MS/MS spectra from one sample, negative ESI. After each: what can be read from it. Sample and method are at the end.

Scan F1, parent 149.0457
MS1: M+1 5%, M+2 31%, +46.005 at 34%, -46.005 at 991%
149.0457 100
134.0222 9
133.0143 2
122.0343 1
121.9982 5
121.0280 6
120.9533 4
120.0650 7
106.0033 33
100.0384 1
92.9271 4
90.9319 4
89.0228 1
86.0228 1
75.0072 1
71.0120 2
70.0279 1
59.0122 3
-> Tentative composition C6H5N4O-. Retention 7.8 min. Energy setting: 30.
Peak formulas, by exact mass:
  149.0457 = C6H5N4O- precursor
  106.0033 = C4N3O-

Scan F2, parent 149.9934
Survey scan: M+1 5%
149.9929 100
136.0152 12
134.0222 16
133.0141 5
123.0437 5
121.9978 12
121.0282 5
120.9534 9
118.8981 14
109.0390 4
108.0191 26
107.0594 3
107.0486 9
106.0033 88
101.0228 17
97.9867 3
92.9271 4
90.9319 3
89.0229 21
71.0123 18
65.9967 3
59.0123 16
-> Tentative composition C5N3O3-. This scan alone may not settle the call. Retention 7.8 min. Energy setting: 30.

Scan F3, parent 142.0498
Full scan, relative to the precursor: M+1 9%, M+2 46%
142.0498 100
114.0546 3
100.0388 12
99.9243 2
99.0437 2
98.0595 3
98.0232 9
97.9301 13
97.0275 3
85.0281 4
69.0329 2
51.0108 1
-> Likely formula C6H9NO3 ([M-H]-, ion C6H8NO3-). Retention 7.8 min. Energy setting: 30.
Peak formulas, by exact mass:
  142.0498 = C6H8NO3- precursor
  114.0546 = C5H8NO2-
  100.0388 = C4H6NO2-
  99.0437 = C5H7O2-
  98.0595 = C5H8NO-
  98.0232 = C4H4NO2-
  97.0275 = C5H5O2-
  85.0281 = C4H5O2-
  69.0329 = C4H5O-

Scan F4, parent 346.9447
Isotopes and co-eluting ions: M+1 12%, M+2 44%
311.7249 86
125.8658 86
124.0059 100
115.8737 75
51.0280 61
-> Likely inorganic or metal-containing ion. Retention 7.9 min. Energy setting: 30.

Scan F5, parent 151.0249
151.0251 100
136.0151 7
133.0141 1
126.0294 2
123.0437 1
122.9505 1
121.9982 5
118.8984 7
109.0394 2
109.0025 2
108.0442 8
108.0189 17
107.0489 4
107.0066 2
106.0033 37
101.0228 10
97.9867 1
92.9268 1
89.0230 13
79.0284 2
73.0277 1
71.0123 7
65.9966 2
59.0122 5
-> Precursor loses HNCO to 108.0189, CH3NO to 106.0033. Formula candidates: C5H3N4O2- (score 0.71, explains 67%). Assuming C5H3N4O2-: main product ions: 121.9982 C4N3O2-, 109.0025 C4HN2O2-, 108.0189 C4H2N3O-, 106.0033 C4N3O-, 79.0284 C4H3N2-, 65.9966 C3NO-. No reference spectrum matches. The spectrum may be mixed. Retention 7.9 min. Energy setting: 30.

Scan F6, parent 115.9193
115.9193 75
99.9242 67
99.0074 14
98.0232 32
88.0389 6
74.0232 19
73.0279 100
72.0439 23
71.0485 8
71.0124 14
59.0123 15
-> No formula scored well. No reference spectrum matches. The spectrum may be mixed. Retention 7.8 min. Energy setting: 30.

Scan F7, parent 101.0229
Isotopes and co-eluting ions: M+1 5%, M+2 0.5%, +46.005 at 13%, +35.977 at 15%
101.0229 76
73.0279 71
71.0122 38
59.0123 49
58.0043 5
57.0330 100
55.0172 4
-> Ion formula C4H5O3-; adduct and structure open. This scan alone may not settle the call. Retention 8.0 min. Energy setting: 30.
Peak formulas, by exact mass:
  101.0229 = C4H5O3- precursor
  73.0279 = C3H5O2-
  71.0122 = C3H3O2-
  59.0123 = C2H3O2-
  57.0330 = C3H5O-
  55.0172 = C3H3O-

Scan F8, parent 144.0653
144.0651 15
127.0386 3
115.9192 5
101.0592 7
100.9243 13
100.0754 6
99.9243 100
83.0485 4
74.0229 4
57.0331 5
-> Ion formula C6H10NO3-; adduct and structure open. Some main peaks are unassigned, so the spectrum may be mixed. The spectrum may be mixed. Retention 8.0 min. Energy setting: 30.

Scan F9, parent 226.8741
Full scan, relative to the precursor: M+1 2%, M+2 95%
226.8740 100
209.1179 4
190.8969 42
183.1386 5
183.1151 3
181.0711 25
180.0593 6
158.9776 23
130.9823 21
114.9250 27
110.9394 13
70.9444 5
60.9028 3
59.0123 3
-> Likely inorganic or metal-containing ion. Retention 8.0 min. Energy setting: 30.

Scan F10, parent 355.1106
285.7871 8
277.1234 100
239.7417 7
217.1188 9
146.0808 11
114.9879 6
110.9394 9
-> Tentative composition C13H24ClN2O5S-. Another ion of the same compound would help confirm this. The spectrum may be mixed. Retention 7.9 min. Energy setting: 30.

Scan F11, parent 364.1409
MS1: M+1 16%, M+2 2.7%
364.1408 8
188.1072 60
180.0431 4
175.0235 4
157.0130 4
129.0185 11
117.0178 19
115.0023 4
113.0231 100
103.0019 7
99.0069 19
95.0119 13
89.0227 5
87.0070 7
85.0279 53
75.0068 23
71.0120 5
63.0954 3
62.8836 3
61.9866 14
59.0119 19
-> Precursor loses C6H8O6 to 188.1072. By mass alone: 103.0019 C3H3O4-, 89.0227 C3H5O3-, 87.0070 C3H3O3-, 75.0068 C2H3O3-, 59.0119 C2H3O2-. Formula candidates: C15H26NO7S- (score 0.49, explains 95%); C18H22NO7- (score 0.19, explains 95%). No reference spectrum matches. Retention 8.0 min. Energy setting: 30.

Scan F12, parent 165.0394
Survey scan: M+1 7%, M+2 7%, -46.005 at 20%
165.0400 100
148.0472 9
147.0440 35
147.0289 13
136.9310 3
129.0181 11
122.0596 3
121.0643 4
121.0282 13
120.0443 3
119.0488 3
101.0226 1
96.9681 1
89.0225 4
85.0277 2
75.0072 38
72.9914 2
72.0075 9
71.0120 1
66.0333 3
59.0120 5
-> Ion formula C5H9O6-; adduct and structure open. Retention 7.9 min. Energy setting: 30.

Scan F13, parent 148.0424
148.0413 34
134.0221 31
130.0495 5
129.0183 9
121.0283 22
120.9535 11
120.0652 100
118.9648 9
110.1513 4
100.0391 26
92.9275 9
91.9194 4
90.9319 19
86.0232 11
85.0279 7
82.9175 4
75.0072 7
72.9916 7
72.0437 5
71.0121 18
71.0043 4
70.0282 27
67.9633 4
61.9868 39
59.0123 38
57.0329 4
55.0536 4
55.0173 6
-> Precursor loses CH4S to 100.0391. By mass alone: 86.0232 C3H4NO2-, 72.0437 C3H6NO-, 71.0121 C3H3O2-, 70.0282 C3H4NO-, 59.0123 C2H3O2-, 55.0173 C3H3O-. No formula scored well. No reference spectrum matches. Retention 7.8 min. Energy setting: 30.

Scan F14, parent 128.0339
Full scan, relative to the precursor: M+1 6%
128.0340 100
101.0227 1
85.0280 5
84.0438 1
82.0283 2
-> Tentative composition C5H6NO3-. This scan alone may not settle the call. Retention 7.9 min. Energy setting: 30.
Peak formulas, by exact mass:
  128.0340 = C5H6NO3- precursor
  101.0227 = C4H5O3-
  85.0280 = C4H5O2-
  84.0438 = C4H6NO-
  82.0283 = C4H4NO-

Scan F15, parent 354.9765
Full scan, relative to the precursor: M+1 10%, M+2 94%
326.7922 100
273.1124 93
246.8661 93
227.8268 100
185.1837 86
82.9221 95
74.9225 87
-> Likely inorganic or metal-containing ion. Retention 7.9 min. Energy setting: 30.

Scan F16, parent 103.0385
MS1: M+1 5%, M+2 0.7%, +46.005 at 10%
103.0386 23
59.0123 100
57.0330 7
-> Ion formula C4H7O3-; adduct and structure open. This scan alone may not settle the call. Retention 7.9 min. Energy setting: 30.
Peak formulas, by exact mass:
  103.0386 = C4H7O3- precursor
  59.0123 = C2H3O2-
  57.0330 = C3H5O-

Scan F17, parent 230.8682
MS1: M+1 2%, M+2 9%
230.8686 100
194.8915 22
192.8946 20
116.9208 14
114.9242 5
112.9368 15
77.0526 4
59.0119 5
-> Likely inorganic or metal-containing ion. Retention 8.0 min. Energy setting: 30.

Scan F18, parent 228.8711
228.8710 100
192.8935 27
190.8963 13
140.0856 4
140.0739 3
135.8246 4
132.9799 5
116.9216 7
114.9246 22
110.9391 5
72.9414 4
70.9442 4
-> Likely inorganic or metal-containing ion. Retention 8.0 min. Energy setting: 30.

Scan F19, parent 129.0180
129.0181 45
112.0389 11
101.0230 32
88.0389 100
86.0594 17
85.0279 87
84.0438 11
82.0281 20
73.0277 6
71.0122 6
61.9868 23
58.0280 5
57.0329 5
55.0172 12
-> Tentative composition C5H5O4-. May be an in-source fragment. The spectrum may be mixed. Retention 7.7 min. Energy setting: 30.

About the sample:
Organism or sample type: Mus musculus
Acquired on: Thermo Q Exactive Orbitrap
Preparation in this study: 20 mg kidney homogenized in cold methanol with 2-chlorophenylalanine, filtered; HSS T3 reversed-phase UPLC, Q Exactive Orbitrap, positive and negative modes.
Sample: material: kidney; method: negative mode; treatment: unilateral ischemia-reperfusion (UIR); strain: C57BL/6; time: day 21 after surgery
Data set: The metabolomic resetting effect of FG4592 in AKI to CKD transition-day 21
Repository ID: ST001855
